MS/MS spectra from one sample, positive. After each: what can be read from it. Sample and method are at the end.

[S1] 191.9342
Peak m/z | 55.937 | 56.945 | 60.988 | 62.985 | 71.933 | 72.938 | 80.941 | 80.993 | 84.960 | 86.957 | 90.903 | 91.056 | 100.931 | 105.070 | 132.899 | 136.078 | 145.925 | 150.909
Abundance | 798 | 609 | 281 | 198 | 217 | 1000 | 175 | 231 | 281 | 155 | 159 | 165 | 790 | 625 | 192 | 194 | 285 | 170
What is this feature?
Not annotated. Retention time: 40.7 min.

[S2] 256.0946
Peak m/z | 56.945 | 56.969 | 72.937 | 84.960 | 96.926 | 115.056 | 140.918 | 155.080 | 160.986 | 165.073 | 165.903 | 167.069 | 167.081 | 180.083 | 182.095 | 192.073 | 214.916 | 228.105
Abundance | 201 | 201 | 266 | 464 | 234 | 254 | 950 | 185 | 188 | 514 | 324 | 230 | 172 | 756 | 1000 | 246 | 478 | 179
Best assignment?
Neutral losses: C2H2O3 to 182.095. Retention time: 40.8 min.

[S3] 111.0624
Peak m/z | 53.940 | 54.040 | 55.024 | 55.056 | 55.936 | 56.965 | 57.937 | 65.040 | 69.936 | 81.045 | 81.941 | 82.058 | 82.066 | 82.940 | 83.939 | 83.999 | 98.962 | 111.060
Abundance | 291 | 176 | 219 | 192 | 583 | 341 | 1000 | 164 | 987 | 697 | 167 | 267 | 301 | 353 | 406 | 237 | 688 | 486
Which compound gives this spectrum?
Unknown. Retention time: 40.8 min.

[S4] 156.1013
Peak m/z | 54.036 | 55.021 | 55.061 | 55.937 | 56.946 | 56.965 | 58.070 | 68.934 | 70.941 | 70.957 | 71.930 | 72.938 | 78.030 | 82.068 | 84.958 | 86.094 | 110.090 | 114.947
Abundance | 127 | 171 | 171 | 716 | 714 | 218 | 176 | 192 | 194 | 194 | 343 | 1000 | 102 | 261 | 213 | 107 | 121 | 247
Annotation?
Tentative composition C8H14NO2+. Much of the strong signal is not assigned to this ion. Retention time: 40.6 min.

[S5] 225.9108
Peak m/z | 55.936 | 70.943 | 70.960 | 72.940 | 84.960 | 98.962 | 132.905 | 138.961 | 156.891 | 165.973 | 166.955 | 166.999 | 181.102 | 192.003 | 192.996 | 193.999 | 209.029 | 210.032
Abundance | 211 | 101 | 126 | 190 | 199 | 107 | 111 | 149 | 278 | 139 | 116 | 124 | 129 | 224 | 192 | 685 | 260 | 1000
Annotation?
Not annotated. Retention time: 41.2 min.

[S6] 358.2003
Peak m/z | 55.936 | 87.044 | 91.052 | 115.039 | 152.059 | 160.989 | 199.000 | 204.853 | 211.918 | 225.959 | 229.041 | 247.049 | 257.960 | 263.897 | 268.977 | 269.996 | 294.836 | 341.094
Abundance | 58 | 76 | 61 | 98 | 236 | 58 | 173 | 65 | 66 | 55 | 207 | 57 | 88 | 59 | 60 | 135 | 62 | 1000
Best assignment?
Tentative composition C21H28NO4+. This spectrum alone may not be enough to confirm it. Much of the strong signal is not assigned to this ion. Retention time: 41.3 min.

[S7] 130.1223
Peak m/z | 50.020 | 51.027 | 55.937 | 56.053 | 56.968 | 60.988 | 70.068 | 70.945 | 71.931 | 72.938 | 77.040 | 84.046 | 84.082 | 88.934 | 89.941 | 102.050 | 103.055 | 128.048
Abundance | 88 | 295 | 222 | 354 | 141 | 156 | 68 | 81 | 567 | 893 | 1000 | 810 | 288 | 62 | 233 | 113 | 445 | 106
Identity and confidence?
Tentative composition C7H16NO+. Much of the strong signal is not assigned to this ion. Retention time: 42.2 min.

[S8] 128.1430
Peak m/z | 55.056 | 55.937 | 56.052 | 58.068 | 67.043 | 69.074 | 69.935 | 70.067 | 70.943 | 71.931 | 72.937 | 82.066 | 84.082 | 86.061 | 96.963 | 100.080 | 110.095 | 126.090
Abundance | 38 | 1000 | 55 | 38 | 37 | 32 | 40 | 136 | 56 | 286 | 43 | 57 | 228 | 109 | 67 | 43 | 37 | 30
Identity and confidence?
Tentative composition C8H18N+. This spectrum alone may not be enough to confirm it. Much of the strong signal is not assigned to this ion. Retention time: 41.3 min.

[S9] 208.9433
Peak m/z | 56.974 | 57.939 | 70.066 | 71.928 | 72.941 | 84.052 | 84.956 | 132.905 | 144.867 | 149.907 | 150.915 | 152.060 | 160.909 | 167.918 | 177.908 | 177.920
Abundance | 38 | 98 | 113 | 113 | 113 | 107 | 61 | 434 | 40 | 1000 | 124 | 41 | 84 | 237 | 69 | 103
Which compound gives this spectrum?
Likely inorganic or metal-containing ion. Retention time: 40.5 min.

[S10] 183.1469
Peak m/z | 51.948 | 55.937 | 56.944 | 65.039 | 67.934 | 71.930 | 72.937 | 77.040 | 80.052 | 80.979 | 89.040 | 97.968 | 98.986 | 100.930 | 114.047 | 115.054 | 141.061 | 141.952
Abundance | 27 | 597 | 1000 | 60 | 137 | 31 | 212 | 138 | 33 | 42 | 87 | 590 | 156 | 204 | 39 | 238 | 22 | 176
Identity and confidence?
Unknown. Retention time: 40.8 min.

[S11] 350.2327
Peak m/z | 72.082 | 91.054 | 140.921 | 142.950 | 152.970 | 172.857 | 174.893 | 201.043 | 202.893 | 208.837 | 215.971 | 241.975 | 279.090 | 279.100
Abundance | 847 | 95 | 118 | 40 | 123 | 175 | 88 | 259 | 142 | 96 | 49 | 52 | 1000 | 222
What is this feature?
Tentative composition C20H32NO4+. Much of the strong signal is not assigned to this ion. Retention time: 41.0 min.

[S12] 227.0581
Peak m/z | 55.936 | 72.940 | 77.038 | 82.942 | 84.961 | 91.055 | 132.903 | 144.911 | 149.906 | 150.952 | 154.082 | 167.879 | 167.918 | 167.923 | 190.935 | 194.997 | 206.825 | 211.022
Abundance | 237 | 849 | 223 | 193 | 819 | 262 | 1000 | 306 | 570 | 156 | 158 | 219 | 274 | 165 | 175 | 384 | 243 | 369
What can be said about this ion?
Fragments with one fitting formula: 91.055 C7H7+, 77.038 C6H5+. Possible markers: 91.055 (benzyl or tropylium). Retention time: 41.0 min.

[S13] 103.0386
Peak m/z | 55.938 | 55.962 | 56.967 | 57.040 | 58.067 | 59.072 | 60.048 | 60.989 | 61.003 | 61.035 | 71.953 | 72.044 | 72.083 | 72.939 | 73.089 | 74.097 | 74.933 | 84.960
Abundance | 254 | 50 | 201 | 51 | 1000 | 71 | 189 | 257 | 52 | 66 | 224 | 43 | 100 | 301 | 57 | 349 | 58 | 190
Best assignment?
Tentative composition C4H7O3+. This spectrum alone may not be enough to confirm it. Much of the strong signal is not assigned to this ion. Retention time: 41.0 min.

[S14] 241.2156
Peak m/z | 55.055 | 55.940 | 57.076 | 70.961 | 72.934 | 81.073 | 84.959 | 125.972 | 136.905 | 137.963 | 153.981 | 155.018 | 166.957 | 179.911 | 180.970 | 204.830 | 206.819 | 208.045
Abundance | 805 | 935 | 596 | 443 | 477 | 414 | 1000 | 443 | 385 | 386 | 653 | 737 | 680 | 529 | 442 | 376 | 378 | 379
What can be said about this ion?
Fragments with one fitting formula: 55.055 C4H7+. Retention time: 40.8 min.

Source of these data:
Source given for the study: vinegar
Instrument: Agilent 5977B,  TripleTOF5600
Material: commercial vinegar
Project: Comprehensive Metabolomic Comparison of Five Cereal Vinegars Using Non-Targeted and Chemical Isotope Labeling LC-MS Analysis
